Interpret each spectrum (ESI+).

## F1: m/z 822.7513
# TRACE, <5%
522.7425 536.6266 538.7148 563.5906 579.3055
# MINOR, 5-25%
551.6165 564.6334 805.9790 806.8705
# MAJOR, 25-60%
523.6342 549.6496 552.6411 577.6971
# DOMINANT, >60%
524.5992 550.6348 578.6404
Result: Best ion formula, uncertain: C51H100NO6+. RT 4194 s.

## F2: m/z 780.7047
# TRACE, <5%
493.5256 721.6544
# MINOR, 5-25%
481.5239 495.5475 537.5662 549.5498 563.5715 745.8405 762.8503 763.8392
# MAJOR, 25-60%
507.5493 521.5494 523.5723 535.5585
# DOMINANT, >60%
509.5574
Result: Composition C48H94NO6+; not identified further. A better scan would help confirm this. RT 4123 s.

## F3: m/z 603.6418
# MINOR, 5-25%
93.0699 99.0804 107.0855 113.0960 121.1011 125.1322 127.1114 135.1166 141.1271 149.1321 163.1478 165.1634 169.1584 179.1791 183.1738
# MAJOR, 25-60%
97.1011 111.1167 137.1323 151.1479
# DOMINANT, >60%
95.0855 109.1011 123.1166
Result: Best ion formula, uncertain: C42H83O+. RT 4126 s.
Annotated peaks: 93.0699 = C7H9+; 95.0855 = C7H11+; 97.1011 = C7H13+; 99.0804 = C6H11O+; 107.0855 = C8H11+; 109.1011 = C8H13+; 111.1167 = C8H15+; 113.0960 = C7H13O+; 121.1011 = C9H13+; 123.1166 = C9H15+; 125.1322 = C9H17+; 127.1114 = C8H15O+; 135.1166 = C10H15+; 137.1323 = C10H17+; 141.1271 = C9H17O+; 149.1321 = C11H17+; 151.1479 = C11H19+; 163.1478 = C12H19+; 165.1634 = C12H21+; 169.1584 = C11H21O+; 179.1791 = C13H23+; 183.1738 = C12H23O+

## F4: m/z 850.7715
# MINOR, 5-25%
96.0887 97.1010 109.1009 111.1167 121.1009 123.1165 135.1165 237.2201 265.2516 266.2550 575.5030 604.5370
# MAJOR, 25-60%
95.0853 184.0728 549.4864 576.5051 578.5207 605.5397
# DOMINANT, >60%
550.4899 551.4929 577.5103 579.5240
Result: Fragments with one fitting formula: 135.1165 C10H15+, 123.1165 C9H15+, 121.1009 C9H13+, 111.1167 C8H15+, 109.1009 C8H13+, 97.1010 C7H13+, 95.0853 C7H11+. RT 4199 s.

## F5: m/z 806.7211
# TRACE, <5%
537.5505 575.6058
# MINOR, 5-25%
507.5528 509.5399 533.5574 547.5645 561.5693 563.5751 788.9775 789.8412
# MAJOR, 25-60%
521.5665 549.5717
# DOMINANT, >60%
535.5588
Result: Composition C50H96NO6+; not identified further. A better scan would help confirm this. RT 4132 s.

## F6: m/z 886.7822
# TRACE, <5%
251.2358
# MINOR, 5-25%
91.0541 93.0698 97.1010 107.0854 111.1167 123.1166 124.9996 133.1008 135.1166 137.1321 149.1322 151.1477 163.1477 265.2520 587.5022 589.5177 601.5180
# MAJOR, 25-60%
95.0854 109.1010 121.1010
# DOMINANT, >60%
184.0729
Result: Fragments with one fitting formula: 163.1477 C12H19+, 151.1477 C11H19+, 149.1322 C11H17+, 137.1321 C10H17+, 135.1166 C10H15+, 133.1008 C10H13+, 123.1166 C9H15+, 121.1010 C9H13+, 111.1167 C8H15+, 109.1010 C8H13+, 107.0854 C8H11+, 97.1010 C7H13+, 95.0854 C7H11+, 93.0698 C7H9+, 91.0541 C7H7+. RT 4196 s.

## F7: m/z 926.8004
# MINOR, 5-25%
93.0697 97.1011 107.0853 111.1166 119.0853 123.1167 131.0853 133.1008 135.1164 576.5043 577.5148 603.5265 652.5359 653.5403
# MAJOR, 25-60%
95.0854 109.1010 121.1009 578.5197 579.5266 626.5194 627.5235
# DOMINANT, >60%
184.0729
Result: Fragments with one fitting formula: 135.1164 C10H15+, 133.1008 C10H13+, 131.0853 C10H11+, 123.1167 C9H15+, 121.1009 C9H13+, 119.0853 C9H11+, 111.1166 C8H15+, 109.1010 C8H13+, 107.0853 C8H11+, 97.1011 C7H13+, 95.0854 C7H11+, 93.0697 C7H9+. RT 4194 s.

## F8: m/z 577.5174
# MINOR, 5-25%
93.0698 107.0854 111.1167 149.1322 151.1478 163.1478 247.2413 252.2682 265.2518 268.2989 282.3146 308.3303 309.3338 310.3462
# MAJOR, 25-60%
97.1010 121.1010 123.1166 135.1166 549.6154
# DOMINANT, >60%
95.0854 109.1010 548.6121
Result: Ion C37H69O4+, likely [M+H-H2O]+ of C37H70O5; structure open. Class: Glycerolipids. RT 4206 s.
Annotated peaks: 93.0698 = C7H9+; 95.0854 = C7H11+; 97.1010 = C7H13+; 107.0854 = C8H11+; 109.1010 = C8H13+; 111.1167 = C8H15+; 121.1010 = C9H13+; 123.1166 = C9H15+; 135.1166 = C10H15+; 149.1322 = C11H17+; 151.1478 = C11H19+; 163.1478 = C12H19+; 247.2413 = C18H31+; 265.2518 = C18H33O+

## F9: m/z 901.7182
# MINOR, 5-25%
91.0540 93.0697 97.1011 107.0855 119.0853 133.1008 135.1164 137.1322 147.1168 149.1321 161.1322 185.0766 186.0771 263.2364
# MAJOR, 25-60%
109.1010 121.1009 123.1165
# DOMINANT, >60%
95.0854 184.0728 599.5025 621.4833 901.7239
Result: Fragments with one fitting formula: 161.1322 C12H17+, 149.1321 C11H17+, 147.1168 C11H15+, 137.1322 C10H17+, 135.1164 C10H15+, 133.1008 C10H13+, 123.1165 C9H15+, 121.1009 C9H13+, 119.0853 C9H11+, 109.1010 C8H13+, 107.0855 C8H11+, 97.1011 C7H13+, 95.0854 C7H11+, 93.0697 C7H9+, 91.0540 C7H7+. RT 4141 s.

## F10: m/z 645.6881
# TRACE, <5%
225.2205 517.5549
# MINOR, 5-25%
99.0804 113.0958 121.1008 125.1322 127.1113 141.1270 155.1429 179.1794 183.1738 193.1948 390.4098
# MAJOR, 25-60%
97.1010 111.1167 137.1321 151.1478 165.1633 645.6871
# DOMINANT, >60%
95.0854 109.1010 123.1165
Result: Best ion formula, uncertain: C45H89O+. RT 4201 s.
Annotated peaks: 95.0854 = C7H11+; 97.1010 = C7H13+; 99.0804 = C6H11O+; 109.1010 = C8H13+; 111.1167 = C8H15+; 113.0958 = C7H13O+; 121.1008 = C9H13+; 123.1165 = C9H15+; 125.1322 = C9H17+; 127.1113 = C8H15O+; 137.1321 = C10H17+; 141.1270 = C9H17O+; 151.1478 = C11H19+; 155.1429 = C10H19O+; 165.1633 = C12H21+; 179.1794 = C13H23+; 183.1738 = C12H23O+; 193.1948 = C14H25+; 225.2205 = C15H29O+; 645.6871 = C45H89O+ (precursor)

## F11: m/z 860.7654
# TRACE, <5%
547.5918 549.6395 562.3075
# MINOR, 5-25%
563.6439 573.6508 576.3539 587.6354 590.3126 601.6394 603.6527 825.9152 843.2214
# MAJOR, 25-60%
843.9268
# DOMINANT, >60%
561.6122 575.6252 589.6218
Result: Composition C54H102NO6+; not identified further. A better scan would help confirm this. RT 4184 s.

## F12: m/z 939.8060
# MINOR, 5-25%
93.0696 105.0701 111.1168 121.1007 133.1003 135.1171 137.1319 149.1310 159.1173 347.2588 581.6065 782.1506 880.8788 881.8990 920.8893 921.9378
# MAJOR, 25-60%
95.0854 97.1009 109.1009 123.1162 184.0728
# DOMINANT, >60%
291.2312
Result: Fragments with one fitting formula: 159.1173 C12H15+, 137.1319 C10H17+, 135.1171 C10H15+, 133.1003 C10H13+, 123.1162 C9H15+, 121.1007 C9H13+, 111.1168 C8H15+, 109.1009 C8H13+, 105.0701 C8H9+, 97.1009 C7H13+, 95.0854 C7H11+, 93.0696 C7H9+. RT 4184 s.

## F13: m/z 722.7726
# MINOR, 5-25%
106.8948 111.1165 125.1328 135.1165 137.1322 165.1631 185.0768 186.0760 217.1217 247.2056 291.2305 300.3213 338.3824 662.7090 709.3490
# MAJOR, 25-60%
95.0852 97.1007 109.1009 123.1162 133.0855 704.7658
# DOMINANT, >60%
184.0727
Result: Mass differences fit H2O to 704.7658. Fragments with one fitting formula: 165.1631 C12H21+, 137.1322 C10H17+, 135.1165 C10H15+, 125.1328 C9H17+, 123.1162 C9H15+, 111.1165 C8H15+, 109.1009 C8H13+, 97.1007 C7H13+, 95.0852 C7H11+. RT 4159 s.

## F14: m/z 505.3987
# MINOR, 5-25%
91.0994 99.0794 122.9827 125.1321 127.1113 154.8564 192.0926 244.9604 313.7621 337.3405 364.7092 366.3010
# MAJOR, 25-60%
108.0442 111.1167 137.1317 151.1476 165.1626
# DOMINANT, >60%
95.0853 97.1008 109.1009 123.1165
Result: Tentative formulas, best first: C30H53N2O4+ 0.62. The first would be C30H52N2O4 as [M+H]+. Assuming C30H53N2O4+: main product ions: 366.3010 C22H40NO3+, 165.1626 C12H21+, 151.1476 C11H19+, 137.1317 C10H17+, 127.1113 C8H15O+, 125.1321 C9H17+, 123.1165 C9H15+, 111.1167 C8H15+, 109.1009 C8H13+, 108.0442 C6H6NO+, 99.0794 C6H11O+, 97.1008 C7H13+, 95.0853 C7H11+. RT 4140 s.

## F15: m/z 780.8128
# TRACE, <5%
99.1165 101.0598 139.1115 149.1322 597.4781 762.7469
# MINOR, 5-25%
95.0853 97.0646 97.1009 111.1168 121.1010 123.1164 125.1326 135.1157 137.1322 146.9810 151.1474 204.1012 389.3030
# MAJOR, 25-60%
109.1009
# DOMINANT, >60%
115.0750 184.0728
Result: Fragments with one fitting formula: 151.1474 C11H19+, 137.1322 C10H17+, 125.1326 C9H17+, 123.1164 C9H15+, 121.1010 C9H13+, 111.1168 C8H15+, 109.1009 C8H13+, 97.1009 C7H13+, 95.0853 C7H11+. RT 4200 s.

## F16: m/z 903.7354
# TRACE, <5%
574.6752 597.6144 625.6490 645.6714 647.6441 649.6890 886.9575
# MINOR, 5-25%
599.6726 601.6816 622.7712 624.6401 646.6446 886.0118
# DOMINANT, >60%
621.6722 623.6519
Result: Ion C57H100NaO6+, likely [M+Na]+ of C57H100O6; structure open. Class: Glycerolipids. A better scan would help confirm this. RT 4181 s.
Annotated peaks: 597.6144 = C39H81O3+; 623.6519 = C45H83+

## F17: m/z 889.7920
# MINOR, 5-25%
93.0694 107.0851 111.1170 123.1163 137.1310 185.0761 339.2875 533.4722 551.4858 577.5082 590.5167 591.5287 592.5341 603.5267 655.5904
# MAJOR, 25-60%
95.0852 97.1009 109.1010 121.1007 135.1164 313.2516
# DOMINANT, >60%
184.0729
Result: Fragments with one fitting formula: 135.1164 C10H15+, 123.1163 C9H15+, 121.1007 C9H13+, 111.1170 C8H15+, 109.1010 C8H13+, 107.0851 C8H11+, 97.1009 C7H13+, 95.0852 C7H11+, 93.0694 C7H9+. RT 4205 s.

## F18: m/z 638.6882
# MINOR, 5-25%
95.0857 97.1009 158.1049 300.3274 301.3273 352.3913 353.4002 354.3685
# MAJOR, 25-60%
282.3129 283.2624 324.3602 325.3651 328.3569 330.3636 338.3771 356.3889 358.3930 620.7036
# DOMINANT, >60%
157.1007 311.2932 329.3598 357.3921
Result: Fragments with one fitting formula: 157.1007 C12H13+, 97.1009 C7H13+, 95.0857 C7H11+. RT 4174 s.

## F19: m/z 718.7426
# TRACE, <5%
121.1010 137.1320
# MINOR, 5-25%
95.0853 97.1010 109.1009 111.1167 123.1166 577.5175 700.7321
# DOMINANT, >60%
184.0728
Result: Mass differences fit H2O to 700.7321. Fragments with one fitting formula: 123.1166 C9H15+, 111.1167 C8H15+, 109.1009 C8H13+, 97.1010 C7H13+, 95.0853 C7H11+. RT 4124 s.

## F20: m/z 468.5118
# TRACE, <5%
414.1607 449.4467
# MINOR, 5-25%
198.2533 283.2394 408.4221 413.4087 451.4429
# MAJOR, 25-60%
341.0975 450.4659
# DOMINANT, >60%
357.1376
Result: Composition C31H66NO+; not identified further. A better scan would help confirm this. Some main peaks are unassigned, so the spectrum may be mixed. RT 4167 s.

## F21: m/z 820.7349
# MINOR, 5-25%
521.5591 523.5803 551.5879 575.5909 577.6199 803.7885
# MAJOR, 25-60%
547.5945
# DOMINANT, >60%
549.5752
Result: Composition C51H98NO6+; not identified further. A better scan would help confirm this. Some main peaks are unassigned, so the spectrum may be mixed. RT 4171 s.

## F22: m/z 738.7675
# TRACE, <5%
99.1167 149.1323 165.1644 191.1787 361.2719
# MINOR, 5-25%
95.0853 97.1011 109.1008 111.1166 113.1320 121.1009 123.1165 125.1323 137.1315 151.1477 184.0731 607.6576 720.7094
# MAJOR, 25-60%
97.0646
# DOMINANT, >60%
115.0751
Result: Tentative formulas, best first: C48H100NO3+ 0.50. Fragments with one fitting formula: 151.1477 C11H19+, 137.1315 C10H17+, 125.1323 C9H17+, 123.1165 C9H15+, 121.1009 C9H13+, 113.1320 C8H17+, 111.1166 C8H15+, 109.1008 C8H13+, 97.1011 C7H13+, 95.0853 C7H11+. RT 4136 s.

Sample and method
Sample origin: Homo sapiens
Instrument: LTQ Orbitrap Velos
Study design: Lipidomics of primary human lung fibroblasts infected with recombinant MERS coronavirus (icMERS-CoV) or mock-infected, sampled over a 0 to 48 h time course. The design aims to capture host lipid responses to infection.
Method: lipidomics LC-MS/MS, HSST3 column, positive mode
Time: 48 h
Treatment: mock infection (control)
Material: primary lung fibroblasts
Project: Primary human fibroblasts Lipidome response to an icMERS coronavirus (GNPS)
Tags: omics, lipidomics, MERS-CoV, CoronaMassKB
